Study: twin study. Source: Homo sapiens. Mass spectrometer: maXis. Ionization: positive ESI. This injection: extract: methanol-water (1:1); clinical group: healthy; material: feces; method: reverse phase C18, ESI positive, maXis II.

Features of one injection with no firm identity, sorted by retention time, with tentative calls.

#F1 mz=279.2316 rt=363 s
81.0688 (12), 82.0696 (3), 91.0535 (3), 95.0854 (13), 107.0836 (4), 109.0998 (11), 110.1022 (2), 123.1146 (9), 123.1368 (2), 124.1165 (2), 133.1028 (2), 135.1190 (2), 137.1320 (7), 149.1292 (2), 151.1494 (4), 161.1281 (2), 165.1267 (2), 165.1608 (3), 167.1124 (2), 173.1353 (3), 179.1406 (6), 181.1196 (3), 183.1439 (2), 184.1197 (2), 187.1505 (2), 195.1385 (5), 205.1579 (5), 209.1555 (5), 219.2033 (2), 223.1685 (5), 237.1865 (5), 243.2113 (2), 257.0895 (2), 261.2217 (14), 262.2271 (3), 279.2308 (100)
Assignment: A weak lead: FA 18:3, C18H30O2, [M+H]+.

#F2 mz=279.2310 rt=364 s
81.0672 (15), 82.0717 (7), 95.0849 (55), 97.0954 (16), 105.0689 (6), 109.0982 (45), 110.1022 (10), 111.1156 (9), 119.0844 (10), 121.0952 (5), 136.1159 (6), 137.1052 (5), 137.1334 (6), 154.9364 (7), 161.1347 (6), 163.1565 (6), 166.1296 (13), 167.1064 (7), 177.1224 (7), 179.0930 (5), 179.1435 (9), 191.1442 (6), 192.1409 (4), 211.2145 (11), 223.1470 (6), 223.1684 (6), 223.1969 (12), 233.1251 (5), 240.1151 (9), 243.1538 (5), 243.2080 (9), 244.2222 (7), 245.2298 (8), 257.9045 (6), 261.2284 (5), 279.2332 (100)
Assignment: Mass differences fit C4H8 to 223.1684. Low-mass fragments fit 119.0844 C9H11+, 111.1156 C8H15+, 105.0689 C8H9+, 95.0849 C7H11+. No formula scored well. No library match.

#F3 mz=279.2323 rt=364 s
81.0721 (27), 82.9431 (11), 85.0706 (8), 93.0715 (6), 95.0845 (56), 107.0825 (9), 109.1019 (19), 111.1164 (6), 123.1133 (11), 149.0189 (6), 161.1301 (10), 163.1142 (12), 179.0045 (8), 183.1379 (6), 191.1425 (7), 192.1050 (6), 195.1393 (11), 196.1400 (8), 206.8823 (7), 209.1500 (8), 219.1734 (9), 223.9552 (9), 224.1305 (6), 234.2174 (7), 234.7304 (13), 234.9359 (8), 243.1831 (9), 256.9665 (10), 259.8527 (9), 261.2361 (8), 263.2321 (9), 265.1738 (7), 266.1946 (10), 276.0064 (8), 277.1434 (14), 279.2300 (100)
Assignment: Tentative composition C18H31O2+.

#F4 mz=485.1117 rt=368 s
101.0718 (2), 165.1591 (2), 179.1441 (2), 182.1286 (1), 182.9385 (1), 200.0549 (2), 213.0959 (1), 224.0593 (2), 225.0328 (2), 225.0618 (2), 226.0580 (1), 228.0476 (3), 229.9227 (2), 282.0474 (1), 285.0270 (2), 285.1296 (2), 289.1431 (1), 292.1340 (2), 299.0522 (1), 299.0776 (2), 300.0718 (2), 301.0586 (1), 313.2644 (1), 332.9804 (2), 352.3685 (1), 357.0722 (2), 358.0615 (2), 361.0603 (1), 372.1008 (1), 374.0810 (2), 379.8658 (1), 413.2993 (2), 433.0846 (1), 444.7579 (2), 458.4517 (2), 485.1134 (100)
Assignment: Tentative composition C23H21F3N2NaO3S+. This ion alone may not settle the call.
Annotated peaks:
200.0549 C6H12F2NO2S+
485.1134 precursor

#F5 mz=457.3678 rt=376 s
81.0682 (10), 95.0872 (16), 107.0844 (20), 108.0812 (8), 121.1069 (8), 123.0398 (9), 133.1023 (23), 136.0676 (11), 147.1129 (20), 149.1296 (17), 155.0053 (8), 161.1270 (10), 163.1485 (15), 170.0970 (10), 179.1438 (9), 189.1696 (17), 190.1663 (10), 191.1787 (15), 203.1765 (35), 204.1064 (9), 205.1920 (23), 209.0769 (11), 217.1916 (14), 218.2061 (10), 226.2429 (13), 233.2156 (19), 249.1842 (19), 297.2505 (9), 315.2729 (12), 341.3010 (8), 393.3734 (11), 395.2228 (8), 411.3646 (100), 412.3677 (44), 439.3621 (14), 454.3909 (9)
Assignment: Composition C30H49O3+; not identified further.

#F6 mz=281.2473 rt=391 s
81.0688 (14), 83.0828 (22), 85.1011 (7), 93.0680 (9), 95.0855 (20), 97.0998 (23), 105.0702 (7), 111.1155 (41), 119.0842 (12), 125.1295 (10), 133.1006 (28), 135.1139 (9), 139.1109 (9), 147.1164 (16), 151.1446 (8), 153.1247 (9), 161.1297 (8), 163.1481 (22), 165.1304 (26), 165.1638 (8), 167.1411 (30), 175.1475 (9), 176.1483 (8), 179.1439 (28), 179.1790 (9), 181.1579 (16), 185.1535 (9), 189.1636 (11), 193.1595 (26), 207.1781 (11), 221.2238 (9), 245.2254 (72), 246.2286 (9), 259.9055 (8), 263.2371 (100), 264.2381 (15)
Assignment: C18H33O2+; most likely C18H32O2 as [M+H]+. No structure assigned. Class: Fatty Acyls.
Annotated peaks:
81.0688 C6H9+
85.1011 C6H13+
95.0855 C7H11+
97.0998 C7H13+
105.0702 C8H9+
111.1155 C8H15+
119.0842 C9H11+
133.1006 C10H13+
139.1109 C9H15O+
147.1164 C11H15+
163.1481 C12H19+
165.1638 C12H21+
179.1790 C13H23+
181.1579 C12H21O+
185.1535 C11H21O2+ (C7H12 lost)
245.2254 C18H29+ (2 H2O lost)
263.2371 C18H31O+ (H2O lost)

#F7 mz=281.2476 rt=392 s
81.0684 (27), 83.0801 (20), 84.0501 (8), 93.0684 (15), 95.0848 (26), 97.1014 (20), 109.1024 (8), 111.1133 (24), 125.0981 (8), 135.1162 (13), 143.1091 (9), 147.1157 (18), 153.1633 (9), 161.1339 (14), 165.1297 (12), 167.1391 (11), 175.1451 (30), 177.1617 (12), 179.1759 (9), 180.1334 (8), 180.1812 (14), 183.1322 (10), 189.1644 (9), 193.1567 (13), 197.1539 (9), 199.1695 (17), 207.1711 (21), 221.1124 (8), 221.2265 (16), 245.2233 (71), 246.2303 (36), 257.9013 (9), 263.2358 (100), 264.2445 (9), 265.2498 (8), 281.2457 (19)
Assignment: Composition C18H33O2+; not identified further.

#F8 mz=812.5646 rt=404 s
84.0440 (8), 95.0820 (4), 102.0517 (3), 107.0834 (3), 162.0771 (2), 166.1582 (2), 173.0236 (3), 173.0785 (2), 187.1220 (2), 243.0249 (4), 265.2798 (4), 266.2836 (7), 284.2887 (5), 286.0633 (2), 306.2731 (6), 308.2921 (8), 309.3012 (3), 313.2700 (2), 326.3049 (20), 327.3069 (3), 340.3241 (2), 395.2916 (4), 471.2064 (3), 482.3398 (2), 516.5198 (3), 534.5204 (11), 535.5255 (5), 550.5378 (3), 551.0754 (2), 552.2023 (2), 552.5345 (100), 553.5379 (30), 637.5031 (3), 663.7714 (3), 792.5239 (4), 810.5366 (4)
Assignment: C41H83NO12P+; most likely C41H82NO12P as [M+H]+. No structure assigned.
Annotated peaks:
84.0440 C4H6NO+
243.0249 C6H12O8P+
266.2836 C18H36N+
308.2921 C20H38NO+
326.3049 C20H40NO2+
534.5204 C35H68NO2+
552.5345 C35H70NO3+

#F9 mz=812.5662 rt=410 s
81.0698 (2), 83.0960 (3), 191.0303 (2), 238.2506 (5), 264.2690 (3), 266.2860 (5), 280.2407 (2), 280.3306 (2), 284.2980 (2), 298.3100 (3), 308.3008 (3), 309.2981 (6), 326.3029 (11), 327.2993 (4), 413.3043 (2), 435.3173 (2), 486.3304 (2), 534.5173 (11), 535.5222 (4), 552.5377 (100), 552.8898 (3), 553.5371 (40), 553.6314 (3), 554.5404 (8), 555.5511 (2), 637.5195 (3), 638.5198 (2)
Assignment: C41H83NO12P+; most likely C41H82NO12P as [M+H]+. No structure assigned.
Annotated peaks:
238.2506 C16H32N+
326.3029 C20H40NO2+

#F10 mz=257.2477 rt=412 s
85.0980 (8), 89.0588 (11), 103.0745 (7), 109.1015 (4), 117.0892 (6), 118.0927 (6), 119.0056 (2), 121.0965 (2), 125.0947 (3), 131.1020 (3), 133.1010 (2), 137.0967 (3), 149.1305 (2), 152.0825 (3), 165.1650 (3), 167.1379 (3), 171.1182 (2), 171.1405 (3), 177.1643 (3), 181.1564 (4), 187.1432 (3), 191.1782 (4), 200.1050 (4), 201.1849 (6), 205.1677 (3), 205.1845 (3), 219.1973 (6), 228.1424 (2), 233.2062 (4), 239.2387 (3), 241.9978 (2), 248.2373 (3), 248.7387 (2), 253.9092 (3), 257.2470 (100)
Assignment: Composition C16H33O2+; not identified further.

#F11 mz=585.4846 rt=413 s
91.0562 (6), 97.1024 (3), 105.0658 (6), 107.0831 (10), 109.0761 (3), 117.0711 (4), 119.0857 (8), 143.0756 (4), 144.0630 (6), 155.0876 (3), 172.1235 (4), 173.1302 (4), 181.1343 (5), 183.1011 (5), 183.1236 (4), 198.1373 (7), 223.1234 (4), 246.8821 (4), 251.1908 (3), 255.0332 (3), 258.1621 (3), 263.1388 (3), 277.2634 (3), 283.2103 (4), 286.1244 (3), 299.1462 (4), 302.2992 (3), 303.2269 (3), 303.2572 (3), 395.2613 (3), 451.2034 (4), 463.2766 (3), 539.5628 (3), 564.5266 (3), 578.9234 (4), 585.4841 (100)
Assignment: Low-mass fragments fit 119.0857 C9H11+, 109.0761 C6H9N2+. No formula scored well. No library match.

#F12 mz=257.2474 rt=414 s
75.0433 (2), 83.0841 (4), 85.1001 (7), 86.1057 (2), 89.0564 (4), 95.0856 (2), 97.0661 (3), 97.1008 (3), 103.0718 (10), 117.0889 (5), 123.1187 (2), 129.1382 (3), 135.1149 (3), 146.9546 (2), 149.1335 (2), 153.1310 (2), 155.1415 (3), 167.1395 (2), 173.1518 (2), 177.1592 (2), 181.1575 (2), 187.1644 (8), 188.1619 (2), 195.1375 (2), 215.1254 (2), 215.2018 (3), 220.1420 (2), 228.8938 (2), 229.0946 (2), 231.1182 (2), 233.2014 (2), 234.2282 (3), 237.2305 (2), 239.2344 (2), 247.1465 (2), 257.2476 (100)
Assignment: Tentative composition C16H33O2+. A better scan would help confirm this.

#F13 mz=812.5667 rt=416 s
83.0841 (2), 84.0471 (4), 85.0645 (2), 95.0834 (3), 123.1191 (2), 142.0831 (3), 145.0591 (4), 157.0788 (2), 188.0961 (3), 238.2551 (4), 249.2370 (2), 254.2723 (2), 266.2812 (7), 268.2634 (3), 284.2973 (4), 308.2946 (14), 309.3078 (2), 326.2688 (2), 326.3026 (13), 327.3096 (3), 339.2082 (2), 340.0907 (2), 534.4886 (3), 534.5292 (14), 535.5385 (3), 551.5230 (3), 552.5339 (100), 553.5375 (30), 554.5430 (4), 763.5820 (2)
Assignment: C41H83NO12P+; most likely C41H82NO12P as [M+H]+. No structure assigned.
Annotated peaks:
308.2946 C20H38NO+
326.3026 C20H40NO2+
552.5339 C35H70NO3+

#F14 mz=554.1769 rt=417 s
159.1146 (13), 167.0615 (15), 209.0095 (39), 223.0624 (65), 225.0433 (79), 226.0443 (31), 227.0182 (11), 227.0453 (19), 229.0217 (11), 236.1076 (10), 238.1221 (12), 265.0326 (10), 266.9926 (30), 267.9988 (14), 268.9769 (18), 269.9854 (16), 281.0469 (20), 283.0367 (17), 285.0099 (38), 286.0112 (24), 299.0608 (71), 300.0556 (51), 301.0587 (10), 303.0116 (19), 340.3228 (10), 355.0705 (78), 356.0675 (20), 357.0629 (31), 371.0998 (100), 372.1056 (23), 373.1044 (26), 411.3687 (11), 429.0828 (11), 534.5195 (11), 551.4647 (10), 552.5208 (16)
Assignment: Likely siloxane background ion.

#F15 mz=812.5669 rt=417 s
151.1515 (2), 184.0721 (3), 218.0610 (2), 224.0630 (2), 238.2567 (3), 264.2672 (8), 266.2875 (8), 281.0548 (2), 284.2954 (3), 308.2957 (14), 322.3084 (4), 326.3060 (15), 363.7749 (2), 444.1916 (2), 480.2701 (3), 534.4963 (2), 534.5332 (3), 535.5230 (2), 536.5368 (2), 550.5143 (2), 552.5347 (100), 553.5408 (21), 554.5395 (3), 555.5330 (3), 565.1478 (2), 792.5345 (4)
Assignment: C41H83NO12P+; most likely C41H82NO12P as [M+H]+. No structure assigned.
Annotated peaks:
264.2672 C18H34N+
322.3084 C21H40NO+
326.3060 C20H40NO2+
552.5347 C35H70NO3+

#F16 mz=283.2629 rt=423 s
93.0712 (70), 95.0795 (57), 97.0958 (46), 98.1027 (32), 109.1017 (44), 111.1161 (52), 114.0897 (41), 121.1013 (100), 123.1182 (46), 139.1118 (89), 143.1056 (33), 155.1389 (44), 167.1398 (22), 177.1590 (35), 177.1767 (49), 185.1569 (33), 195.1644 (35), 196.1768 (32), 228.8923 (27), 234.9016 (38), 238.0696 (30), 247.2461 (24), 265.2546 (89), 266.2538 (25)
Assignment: C18H35O2+; most likely C18H34O2 as [M+H]+. No structure assigned.
